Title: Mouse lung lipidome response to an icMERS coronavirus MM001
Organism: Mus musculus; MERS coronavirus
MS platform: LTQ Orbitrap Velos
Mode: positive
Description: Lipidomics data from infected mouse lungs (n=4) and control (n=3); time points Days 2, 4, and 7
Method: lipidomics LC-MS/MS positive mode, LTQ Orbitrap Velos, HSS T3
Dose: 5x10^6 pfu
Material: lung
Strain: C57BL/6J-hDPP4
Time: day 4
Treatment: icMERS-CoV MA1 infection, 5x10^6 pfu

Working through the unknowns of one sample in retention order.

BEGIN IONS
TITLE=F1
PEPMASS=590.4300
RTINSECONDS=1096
104.107 82
121.065 406 C8H9O+
131.070 60 C6H11O3+
133.086 999
135.080 47 C9H11O+
147.080 200 C10H11O+
149.096 74 C10H13O+
163.112 57 C11H15O+
165.091 373 C10H13O2+
175.096 32
177.112 189
184.073 148 C9H12O4+•
191.106 39
209.117 121 C12H17O3+
247.205 624 C17H27O+
273.222 49 C19H29O+
291.232 743 C19H31O2+
531.247 125
END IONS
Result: [M+NH4]+ of C31H56O9; a weak lead is CCCCCCCCCc1ccc(OCCOCCOCCOCCOCCOCCOCCOCCO)cc1 or something close to it.
Chance of each structure for C31H56O9 [M+NH4]+: CCCCCCCCCc1ccc(OCCOCCOCCOCCOCCOCCOCCOCCO)cc1, p=0.23; CCCCCCC(C)(C)c1ccc(OCCOCCOCCOCCOCCOCCOCCOCCO)cc1, p=0.08; CCCCC(CCCC)c1ccc(OCCOCCOCCOCCOCCOCCOCCOCCO)cc1, p=0.04; CCC(C)CCC(CC)c1ccc(OCCOCCOCCOCCOCCOCCOCCOCCO)cc1, p=0.04; not listed, p=0.61

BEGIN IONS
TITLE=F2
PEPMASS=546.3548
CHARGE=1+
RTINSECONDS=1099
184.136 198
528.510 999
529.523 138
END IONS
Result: Composition C28H53NO7P+; not identified further. A better scan would help confirm this. Much of the strong signal is not assigned to this ion.

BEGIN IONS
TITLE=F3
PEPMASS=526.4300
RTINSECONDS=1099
105.033 35
106.050 308
111.117 40
113.133 32
117.091 45 C6H13O2+
133.086 999
155.010 98
173.020 32
177.112 319
221.138 60
239.149 61 C10H23O6+
271.263 36
283.175 71 C12H27O7+
315.290 35
327.201 342 C14H31O8+
341.305 524
354.305 38
385.273 237
421.271 35
509.404 135 C27H57O8+ (loss of NH3)
END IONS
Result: Tentative composition C27H60NO8+.

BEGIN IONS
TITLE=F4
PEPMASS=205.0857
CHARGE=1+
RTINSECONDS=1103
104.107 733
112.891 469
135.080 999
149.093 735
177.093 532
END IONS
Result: Tentative composition C12H13O3+.

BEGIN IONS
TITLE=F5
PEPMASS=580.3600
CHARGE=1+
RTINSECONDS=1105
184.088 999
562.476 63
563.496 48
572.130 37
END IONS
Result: Formula candidates: C28H55NO9P+, score 0.16.

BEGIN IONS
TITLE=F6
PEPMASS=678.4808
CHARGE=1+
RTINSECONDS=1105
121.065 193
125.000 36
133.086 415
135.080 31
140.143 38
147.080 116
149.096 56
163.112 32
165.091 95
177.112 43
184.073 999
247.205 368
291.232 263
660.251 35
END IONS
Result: Formula candidates: C39H69NO6P+, score 0.17.

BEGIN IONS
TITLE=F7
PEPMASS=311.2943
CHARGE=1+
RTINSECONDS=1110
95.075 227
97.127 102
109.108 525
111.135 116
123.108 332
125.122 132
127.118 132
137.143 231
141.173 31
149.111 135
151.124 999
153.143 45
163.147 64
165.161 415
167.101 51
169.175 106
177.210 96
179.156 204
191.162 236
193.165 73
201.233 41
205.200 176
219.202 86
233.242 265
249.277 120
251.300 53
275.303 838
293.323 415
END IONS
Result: Tentative composition C20H39O2+. Much of the strong signal is not assigned to this ion.

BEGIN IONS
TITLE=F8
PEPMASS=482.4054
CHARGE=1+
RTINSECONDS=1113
104.107 62
111.117 50 C8H15+
117.091 35
133.086 999
177.112 282
184.073 105
195.122 65 C8H19O5+
239.148 84 C10H23O6+
283.175 380 C12H27O7+
313.273 51
465.378 86 C25H53O7+ (loss of NH3)
END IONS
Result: Tentative composition C25H56NO7+. A better scan would help confirm this.
Chance of each structure for C25H52O7 [M+NH4]+: CCCCCCCCCCCCCOCCOCCOCCOCCOCCOCCO, p=0.13; CCCCCCCCCCCC(C)OCCOCCOCCOCCOCCOCCO (in silico), p=0.04; not listed, p=0.83

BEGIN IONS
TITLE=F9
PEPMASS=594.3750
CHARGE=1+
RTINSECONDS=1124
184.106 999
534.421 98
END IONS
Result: Composition C29H57NO9P+; not identified further. A better scan would help confirm this. Much of the strong signal is not assigned to this ion.

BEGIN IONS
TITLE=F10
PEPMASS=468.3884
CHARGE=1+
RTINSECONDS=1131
97.101 47 C7H13+
99.117 30
104.107 33
111.117 30
117.091 53 C6H13O2+
133.086 999
177.112 234
195.122 52 C8H19O5+
239.149 45 C10H23O6+
257.247 42 C16H33O2+
283.175 127 C12H27O7+
END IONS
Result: [M+NH4]+ of C24H50O7; a weak lead is Hexaethylene glycol monododecyl ether, CCCCCCCCCCCCOCCOCCOCCOCCOCCOCCO or something close to it.
Chance of each structure for C24H50O7 [M+NH4]+: Hexaethylene glycol monododecyl ether, CCCCCCCCCCCCOCCOCCOCCOCCOCCOCCO, p=0.34; not listed, p=0.66

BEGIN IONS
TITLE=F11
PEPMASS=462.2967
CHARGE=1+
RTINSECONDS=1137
95.086 48 C7H11+
109.101 34
121.101 44 C9H13+
135.117 33
155.010 39
290.284 999 C20H36N+
308.294 640 C20H38NO+
388.261 168 C20H39NO4P+ (loss of C3H6O2)
444.287 207 C23H43NO5P+ (loss of H2O)
462.297 212 C23H45NO6P+ (precursor)
END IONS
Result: Probably LPE O-18:3, C23H44NO6P, as [M+H]+.

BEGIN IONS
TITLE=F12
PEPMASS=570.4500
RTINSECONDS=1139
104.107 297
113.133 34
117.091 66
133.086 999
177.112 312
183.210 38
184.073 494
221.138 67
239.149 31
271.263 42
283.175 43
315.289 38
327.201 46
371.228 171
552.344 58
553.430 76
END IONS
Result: Low-mass fragments fit 104.107 C5H14NO+. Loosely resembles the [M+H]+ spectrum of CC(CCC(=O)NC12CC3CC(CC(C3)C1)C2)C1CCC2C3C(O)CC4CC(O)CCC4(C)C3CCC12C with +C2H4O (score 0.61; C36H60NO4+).

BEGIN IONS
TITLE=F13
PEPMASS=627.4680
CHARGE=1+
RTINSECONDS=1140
104.107 674 C5H14NO+
184.073 959 C5H15NO4P+
478.328 173
496.339 999 C24H51NO7P+
END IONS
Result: Ion C31H68N2O8P+, likely [M+NH4]+ of C31H64NO8P; structure open.
Chance of each structure for C31H64NO8P [M+NH4]+: CCCCCCCCCCCCCCCC(=O)OCC(COP(=O)([O-])OCC[N+](C)(C)C)OC(O)CCCCCC (in silico), p=0.07; CCCCCCCCCCCCCCCC(=O)OCC(COP(=O)([O-])OCC[N+](C)(C)C)OCCCCCCCO (in silico), p=0.06; not listed, p=0.87

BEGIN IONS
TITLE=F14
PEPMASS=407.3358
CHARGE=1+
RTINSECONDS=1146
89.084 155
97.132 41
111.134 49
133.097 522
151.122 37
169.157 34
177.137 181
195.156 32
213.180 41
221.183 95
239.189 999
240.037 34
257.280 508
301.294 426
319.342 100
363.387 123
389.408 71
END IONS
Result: Composition C22H47O6+; not identified further. A better scan would help confirm this. Much of the strong signal is not assigned to this ion.

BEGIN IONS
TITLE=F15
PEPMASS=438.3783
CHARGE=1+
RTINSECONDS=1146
95.086 54 C7H11+
97.101 34
109.101 41 C8H13+
111.117 55 C8H15+
123.117 42 C9H15+
130.110 31
133.086 999
149.133 44 C11H17+
151.097 66 C6H15O4+
177.112 117
195.123 79 C8H19O5+
239.149 244 C10H23O6+
266.284 271
END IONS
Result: Ion C23H52NO6+, likely [M+NH4]+ of C23H48O6; structure open. Likely class: Organooxygen compounds.
Chance of each structure for C23H48O6 [M+NH4]+: 2-[2-[2-[2-(2-tridecoxyethoxy)ethoxy]ethoxy]ethoxy]ethanol, CCCCCCCCCCCCCOCCOCCOCCOCCOCCO, p=0.13; CCCCCCCCCCCC(C)OCCOCCOCCOCCOCCO (in silico), p=0.12; not listed, p=0.75

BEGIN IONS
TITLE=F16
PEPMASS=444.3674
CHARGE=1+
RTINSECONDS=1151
95.086 16 C7H11+
97.101 7
103.039 33 C4H7O3+
109.101 11 C8H13+
121.101 10 C9H13+
135.117 11 C10H15+
144.102 36 C7H14NO2+
145.049 126 C6H9O4+
149.132 7
163.147 7
204.122 7
247.242 13
265.252 17 C18H33O+
269.175 7
283.189 7
290.284 203
297.205 8
367.284 50 C22H39O4+ (loss of C3H11NO)
385.294 13 C22H41O5+ (loss of C3H9N)
444.368 999 C25H50NO5+ (precursor)
END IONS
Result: Tentative composition C25H50NO5+.

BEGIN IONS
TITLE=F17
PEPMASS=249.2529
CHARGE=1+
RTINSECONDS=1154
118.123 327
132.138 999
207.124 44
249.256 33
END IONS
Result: Low-mass fragments fit 132.138 C7H18NO+, 118.123 C6H16NO+.

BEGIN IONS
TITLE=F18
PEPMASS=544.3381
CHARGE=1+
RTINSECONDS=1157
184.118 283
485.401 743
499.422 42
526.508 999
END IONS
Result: Tentative composition C28H51NO7P+. A better scan would help confirm this. Much of the strong signal is not assigned to this ion.

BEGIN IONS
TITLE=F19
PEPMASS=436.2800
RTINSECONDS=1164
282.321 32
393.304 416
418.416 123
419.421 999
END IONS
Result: Tentative composition C21H43NO6P+. A better scan would help confirm this. Much of the strong signal is not assigned to this ion.
